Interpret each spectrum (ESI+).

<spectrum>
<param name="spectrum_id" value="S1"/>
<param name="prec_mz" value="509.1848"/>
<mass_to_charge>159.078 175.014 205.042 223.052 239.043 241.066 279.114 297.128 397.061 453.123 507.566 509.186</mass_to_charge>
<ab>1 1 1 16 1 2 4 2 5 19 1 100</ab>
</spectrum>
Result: Likely metal adduct ion. Retention 4.8 min.

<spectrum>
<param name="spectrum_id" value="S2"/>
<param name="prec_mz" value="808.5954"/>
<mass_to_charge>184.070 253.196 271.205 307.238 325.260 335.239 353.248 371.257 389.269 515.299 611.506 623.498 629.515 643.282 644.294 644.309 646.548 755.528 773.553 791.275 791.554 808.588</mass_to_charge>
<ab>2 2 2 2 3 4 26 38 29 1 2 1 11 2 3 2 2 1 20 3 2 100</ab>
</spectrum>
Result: Best ion formula, uncertain: C46H82NO10+. Retention 4.7 min.

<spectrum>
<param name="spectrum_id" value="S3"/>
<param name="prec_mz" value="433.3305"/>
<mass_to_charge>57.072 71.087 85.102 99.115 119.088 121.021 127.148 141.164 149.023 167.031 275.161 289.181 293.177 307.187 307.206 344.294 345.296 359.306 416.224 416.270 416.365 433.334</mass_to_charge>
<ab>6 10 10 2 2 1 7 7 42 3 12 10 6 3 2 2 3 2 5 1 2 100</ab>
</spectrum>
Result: Ion C27H45O4+, likely [M+H]+ of C27H44O4; structure open. Likely class: Benzene and substituted derivatives. This scan alone may not settle the call. Retention 5.1 min.

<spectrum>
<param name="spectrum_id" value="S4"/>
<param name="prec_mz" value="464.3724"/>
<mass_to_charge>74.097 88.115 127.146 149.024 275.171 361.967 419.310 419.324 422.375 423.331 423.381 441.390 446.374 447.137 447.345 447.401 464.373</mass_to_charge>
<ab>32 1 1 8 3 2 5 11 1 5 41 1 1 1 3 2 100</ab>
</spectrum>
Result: Best ion formula, uncertain: C28H50NO4+. Retention 5.0 min.

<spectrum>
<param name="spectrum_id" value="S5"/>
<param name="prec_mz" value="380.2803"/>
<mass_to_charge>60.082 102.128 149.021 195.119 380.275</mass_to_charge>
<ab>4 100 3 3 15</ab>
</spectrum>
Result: Low-mass fragments fit 102.128 C6H16N+. Retention 5.2 min.

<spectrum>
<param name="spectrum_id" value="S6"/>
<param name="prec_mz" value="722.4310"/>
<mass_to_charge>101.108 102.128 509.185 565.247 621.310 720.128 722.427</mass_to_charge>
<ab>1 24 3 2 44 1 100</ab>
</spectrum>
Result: Low-mass fragments fit 102.128 C6H16N+. Candidate ion formulas, none certain: C35H64NO14+ (score 0.34, explains 89%). Retention 4.8 min.

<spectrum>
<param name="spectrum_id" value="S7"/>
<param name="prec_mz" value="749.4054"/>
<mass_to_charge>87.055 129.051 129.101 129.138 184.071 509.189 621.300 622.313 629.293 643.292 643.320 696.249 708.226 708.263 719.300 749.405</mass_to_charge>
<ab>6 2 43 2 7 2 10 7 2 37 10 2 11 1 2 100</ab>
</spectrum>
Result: Low-mass fragments fit 129.138 C7H17N2+, 87.055 C3H7N2O+. Retention 4.7 min.

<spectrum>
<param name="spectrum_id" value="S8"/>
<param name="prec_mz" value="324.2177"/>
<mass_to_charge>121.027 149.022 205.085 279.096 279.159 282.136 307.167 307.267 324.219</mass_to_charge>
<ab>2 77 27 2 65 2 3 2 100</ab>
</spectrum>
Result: Mass differences fit C2H7N to 279.159. Ion formula C18H30NO4+; adduct and structure open. This scan alone may not settle the call. Retention 4.9 min.

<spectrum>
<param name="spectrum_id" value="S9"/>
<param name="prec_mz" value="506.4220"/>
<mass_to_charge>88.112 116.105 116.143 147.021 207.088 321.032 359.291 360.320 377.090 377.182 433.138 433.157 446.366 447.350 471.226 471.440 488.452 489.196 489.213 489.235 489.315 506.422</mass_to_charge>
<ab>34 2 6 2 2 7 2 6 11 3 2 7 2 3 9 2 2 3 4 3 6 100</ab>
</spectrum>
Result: Low-mass fragments fit 116.143 C7H18N+, 88.112 C5H14N+. Retention 4.5 min.

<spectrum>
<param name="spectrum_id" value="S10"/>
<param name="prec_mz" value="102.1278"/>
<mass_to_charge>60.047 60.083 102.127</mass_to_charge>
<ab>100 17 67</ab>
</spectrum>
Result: Best ion formula, uncertain: C6H16N+. Retention 4.9 min.

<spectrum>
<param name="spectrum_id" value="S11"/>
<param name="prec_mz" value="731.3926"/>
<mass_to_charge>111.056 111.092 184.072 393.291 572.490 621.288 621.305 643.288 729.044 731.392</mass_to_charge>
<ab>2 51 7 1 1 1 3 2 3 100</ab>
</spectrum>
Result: Best ion formula, uncertain: C41H52N6NaO5+. This scan alone may not settle the call. Retention 4.7 min.
Candidates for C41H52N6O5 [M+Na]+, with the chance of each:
Palinavir, CC(C)C(NC(=O)c1ccc2ccccc2n1)C(=O)NC(Cc1ccccc1)C(O)CN1CCC(OCc2ccncc2)CC1C(=O)NC(C)(C)C (15%)
other (85%)

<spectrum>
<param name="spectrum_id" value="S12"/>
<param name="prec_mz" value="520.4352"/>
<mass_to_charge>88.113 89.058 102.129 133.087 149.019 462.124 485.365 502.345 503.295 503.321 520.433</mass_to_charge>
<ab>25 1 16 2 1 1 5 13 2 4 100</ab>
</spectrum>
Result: Low-mass fragments fit 102.129 C6H16N+, 88.113 C5H14N+. Retention 5.0 min.

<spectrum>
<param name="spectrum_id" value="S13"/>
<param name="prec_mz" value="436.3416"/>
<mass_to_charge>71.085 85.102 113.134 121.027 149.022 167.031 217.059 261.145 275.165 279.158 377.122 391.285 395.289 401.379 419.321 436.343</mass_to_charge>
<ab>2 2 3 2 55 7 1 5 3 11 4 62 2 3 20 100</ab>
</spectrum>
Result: Mass differences fit C2H7N to 391.285. Ion C26H46NO4+, likely [M+NH4]+ of C26H42O4; structure open. Likely class: Benzene and substituted derivatives. This scan alone may not settle the call. Retention 5.0 min.

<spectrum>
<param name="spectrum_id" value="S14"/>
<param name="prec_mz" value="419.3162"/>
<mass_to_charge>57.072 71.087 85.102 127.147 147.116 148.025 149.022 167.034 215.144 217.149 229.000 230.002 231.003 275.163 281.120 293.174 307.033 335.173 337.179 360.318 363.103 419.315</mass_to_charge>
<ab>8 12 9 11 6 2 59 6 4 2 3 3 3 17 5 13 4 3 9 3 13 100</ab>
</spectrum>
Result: Ion formula C26H43O4+; adduct and structure open. This scan alone may not settle the call. Retention 4.6 min.

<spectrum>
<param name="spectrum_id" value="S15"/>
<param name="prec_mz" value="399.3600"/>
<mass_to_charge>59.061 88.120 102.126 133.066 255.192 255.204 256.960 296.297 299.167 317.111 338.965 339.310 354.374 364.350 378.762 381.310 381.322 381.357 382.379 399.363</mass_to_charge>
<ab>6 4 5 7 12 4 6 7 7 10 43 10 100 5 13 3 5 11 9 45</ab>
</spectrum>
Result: Best ion formula, uncertain: C28H47O+. This scan alone may not settle the call. Retention 5.1 min.

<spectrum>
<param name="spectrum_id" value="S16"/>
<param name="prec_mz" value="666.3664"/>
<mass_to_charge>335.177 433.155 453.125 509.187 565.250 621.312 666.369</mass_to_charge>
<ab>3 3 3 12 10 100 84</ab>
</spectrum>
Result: Candidate ion formulas, none certain: C31H56NO14+ (score 0.23, explains 96%). Retention 4.8 min.

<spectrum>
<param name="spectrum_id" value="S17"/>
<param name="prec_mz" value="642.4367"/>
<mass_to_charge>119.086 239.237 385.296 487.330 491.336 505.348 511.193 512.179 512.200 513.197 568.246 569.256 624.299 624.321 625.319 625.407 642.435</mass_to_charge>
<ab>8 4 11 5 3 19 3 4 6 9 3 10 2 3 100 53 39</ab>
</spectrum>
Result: Mass differences fit NH3 to 625.407. Low-mass fragments fit 119.086 C9H11+. Retention 4.7 min.

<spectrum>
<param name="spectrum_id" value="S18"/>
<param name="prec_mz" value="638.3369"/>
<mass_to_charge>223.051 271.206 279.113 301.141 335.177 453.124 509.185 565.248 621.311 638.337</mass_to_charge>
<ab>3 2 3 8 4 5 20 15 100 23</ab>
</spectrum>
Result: Mass differences fit NH3 to 621.311. Best ion formula, uncertain: C33H54NO7P2+. Retention 4.6 min.
Candidates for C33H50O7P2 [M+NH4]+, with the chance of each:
CC(C)(C)c1ccc(OP2OCC3(CO2)COP(=O)(Oc2ccc(C(C)(C)C)cc2C(C)(C)C)OC3)c(C(C)(C)C)c1 (39%)
other (61%)

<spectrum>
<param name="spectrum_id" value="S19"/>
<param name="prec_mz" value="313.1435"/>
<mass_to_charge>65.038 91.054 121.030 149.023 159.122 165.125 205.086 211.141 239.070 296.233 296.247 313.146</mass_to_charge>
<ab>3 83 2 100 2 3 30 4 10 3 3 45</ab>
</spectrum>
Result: Likely Benzyl butyl phthalate, CCCCOC(=O)c1ccccc1C(=O)OCc1ccccc1 or a close isomer (C19H20O4, [M+H]+). Likely class: Benzene and substituted derivatives. Retention 5.2 min.
Candidates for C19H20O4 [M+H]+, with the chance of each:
Benzyl butyl phthalate, CCCCOC(=O)c1ccccc1C(=O)OCc1ccccc1 (72%)
other (28%)

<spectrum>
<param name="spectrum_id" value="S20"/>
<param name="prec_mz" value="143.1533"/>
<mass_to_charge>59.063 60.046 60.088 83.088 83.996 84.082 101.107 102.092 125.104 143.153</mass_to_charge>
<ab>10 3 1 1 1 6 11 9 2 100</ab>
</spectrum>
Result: Mass differences fit C3H6 to 101.107. Best ion formula, uncertain: C8H19N2+. This scan alone may not settle the call. Retention 5.0 min.

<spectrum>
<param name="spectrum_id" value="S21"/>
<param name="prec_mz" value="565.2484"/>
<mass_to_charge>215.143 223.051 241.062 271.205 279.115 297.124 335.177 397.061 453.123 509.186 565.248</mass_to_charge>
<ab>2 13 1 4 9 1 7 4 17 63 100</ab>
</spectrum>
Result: Mass differences fit C4H8 to 509.186. Best ion formula, uncertain: C29H43O7P2+. Retention 4.7 min.

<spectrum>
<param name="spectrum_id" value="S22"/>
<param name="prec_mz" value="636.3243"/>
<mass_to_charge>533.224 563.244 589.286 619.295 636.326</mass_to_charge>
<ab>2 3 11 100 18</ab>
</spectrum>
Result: Mass differences fit NH3 to 619.295. Candidate ion formulas, none certain: C33H47N3NaO8+ (score 0.36, explains 100%); C36H44F2N3O5+ (score 0.11, explains 100%). Retention 4.4 min.

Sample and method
Sample origin: Mus musculus
Time: 16 weeks of age
Strain: C57BL/6
Material: sciatic nerve
Treatment: high-fat diet plus streptozotocin
Dataset: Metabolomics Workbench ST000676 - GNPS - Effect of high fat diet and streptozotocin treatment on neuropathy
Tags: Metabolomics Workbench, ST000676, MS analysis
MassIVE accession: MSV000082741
